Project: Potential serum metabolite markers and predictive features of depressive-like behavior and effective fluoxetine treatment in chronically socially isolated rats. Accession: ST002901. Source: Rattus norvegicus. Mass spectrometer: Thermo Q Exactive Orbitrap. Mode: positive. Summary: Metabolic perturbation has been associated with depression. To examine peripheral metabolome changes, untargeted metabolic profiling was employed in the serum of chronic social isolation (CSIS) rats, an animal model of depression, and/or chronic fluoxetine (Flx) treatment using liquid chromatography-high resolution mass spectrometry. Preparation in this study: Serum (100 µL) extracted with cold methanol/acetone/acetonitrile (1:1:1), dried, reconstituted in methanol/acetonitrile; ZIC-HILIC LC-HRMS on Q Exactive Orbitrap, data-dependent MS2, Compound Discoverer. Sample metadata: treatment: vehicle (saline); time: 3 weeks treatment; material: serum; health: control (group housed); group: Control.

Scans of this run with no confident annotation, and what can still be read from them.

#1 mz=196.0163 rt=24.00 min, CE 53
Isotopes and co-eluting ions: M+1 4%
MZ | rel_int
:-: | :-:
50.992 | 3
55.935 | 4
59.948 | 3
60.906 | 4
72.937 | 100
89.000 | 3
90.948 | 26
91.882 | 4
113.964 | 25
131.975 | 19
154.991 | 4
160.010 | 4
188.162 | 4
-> Reads as inorganic or metal-containing ion. Confidence 0.80.

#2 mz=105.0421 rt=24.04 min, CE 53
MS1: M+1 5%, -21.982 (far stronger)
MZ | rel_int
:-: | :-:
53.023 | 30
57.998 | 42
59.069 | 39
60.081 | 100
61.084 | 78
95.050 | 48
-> Ion formula C4H6N2Na+; adduct and structure open. Another ion of the same compound would help confirm this. Much of the strong signal is not assigned to this ion.

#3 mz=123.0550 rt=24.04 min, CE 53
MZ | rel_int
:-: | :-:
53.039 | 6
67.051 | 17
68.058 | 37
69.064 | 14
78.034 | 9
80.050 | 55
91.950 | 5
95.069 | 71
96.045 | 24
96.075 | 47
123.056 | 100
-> Ion formula C6H7N2O+; adduct and structure open. The spectrum may be mixed.

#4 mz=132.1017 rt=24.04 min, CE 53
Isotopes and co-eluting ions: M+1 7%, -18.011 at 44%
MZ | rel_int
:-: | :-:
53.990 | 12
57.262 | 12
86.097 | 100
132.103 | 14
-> Likely formula C6H13NO2 ([M+H]+, ion C6H14NO2+). Likely class: Carboxylic acids and derivatives. A better scan would help confirm this. Confidence 0.92.
Annotated peaks: 86.097 C5H12N+; 132.103 precursor
Structure candidates for C6H13NO2 [M+H]+, most likely first: Isoleucine, CCC(C)C(N)C(=O)O 0.48; Leucine, CC(C)CC(N)C(=O)O 0.08; Norleucine, CCCCC(N)C(=O)O 0.03; something else 0.41

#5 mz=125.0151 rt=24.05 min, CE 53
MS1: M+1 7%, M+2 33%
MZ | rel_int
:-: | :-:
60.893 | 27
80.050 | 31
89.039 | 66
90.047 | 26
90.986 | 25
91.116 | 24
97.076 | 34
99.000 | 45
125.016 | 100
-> Best ion formula, uncertain: C7H6Cl+.

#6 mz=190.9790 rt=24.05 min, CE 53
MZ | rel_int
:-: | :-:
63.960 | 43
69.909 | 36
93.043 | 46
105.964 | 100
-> Reads as inorganic or metal-containing ion. Confidence 0.65.

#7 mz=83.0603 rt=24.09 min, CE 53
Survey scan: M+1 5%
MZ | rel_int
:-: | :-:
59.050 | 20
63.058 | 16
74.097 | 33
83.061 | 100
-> Best ion formula, uncertain: C4H7N2+.

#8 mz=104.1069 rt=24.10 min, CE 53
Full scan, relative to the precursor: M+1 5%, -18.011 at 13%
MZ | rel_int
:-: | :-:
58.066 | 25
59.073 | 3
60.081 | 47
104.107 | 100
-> Tentatively Choline, C[N+](C)(C)CCO (C5H14NO, [M]+). Likely class: Organonitrogen compounds. Confidence 0.67.
Annotated peaks: 58.066 C3H8N+; 60.081 C3H10N+; 104.107 precursor
Structure candidates for C5H14NO [M]+, most likely first: Choline, C[N+](C)(C)CCO 0.67; something else 0.33

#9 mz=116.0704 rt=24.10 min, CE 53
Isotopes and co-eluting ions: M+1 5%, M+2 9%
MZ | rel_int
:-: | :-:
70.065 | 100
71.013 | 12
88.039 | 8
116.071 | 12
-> Tentatively Proline, O=C(O)C1CCCN1 (C5H9NO2, [M+H]+). Confidence 0.59.
Annotated peaks: 70.065 C4H8N+; 71.013 C3H3O2+; 88.039 C3H6NO2+; 116.071 precursor
Structure candidates for C5H9NO2 [M+H]+, most likely first: Proline, O=C(O)C1CCCN1 0.59; something else 0.41

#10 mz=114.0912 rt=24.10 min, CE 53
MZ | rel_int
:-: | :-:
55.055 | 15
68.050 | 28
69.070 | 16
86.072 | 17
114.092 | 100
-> Likely formula C6H11NO ([M+H]+, ion C6H12NO+). Confidence 0.77. The spectrum may be mixed.
Annotated peaks: 55.055 C4H7+; 68.050 C4H6N+; 69.070 C5H9+; 114.092 precursor
Structure candidates for C6H11NO [M+H]+, most likely first: Caprolactam, OC1=NCCCCC1 0.34; Cyclohexanone oxime, ON=C1CCCCC1 0.04; 2-[(Z)-but-2-en-2-yl]iminoethanol, CC=C(C)N=CCO 0.04; something else 0.58

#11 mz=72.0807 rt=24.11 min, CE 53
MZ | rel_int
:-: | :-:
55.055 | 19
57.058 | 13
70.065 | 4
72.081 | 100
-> Likely formula C4H9N ([M+H]+, ion C4H10N+). Confidence 0.88.
Annotated peaks: 55.055 C4H7+; 72.081 precursor
Structure candidates for C4H9N [M+H]+, most likely first: Pyrrolidine, C1CCNC1 0.13; N-methylprop-2-en-1-amine, C=CCNC 0.04; something else 0.83

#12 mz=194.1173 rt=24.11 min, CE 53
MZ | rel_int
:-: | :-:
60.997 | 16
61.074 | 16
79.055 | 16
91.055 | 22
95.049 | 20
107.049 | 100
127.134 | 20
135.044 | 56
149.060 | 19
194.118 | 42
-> Mass differences fit C2H7N to 149.060, C3H9N to 135.044. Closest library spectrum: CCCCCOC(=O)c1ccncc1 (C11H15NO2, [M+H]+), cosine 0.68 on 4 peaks; too weak to name it.

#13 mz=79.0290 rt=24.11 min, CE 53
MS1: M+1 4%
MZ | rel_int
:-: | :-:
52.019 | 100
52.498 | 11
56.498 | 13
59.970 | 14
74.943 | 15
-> Likely formula C4H2N2 ([M+H]+, ion C4H3N2+). Confidence 0.72.
Annotated peaks: 52.019 C3H2N+
Structure candidates for C4H2N2 [M+H]+, most likely first: fumaronitrile, N#CC=CC#N 0.12; something else 0.88

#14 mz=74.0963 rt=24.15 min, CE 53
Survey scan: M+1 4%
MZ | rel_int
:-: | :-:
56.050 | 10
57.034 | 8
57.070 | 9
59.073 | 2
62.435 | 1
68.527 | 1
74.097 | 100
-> Ion formula C4H12N+; adduct and structure open.

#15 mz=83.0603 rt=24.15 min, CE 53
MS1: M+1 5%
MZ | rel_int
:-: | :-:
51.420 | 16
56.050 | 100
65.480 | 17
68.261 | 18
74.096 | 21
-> Likely formula C4H6N2 ([M+H]+, ion C4H7N2+). Confidence 0.96.
Annotated peaks: 56.050 C3H6N+
Structure candidates for C4H6N2 [M+H]+, most likely first: Fomepizole, Cc1cn[nH]c1 0.21; 4-methylimidazole, Cc1cnc[nH]1 0.07; something else 0.72
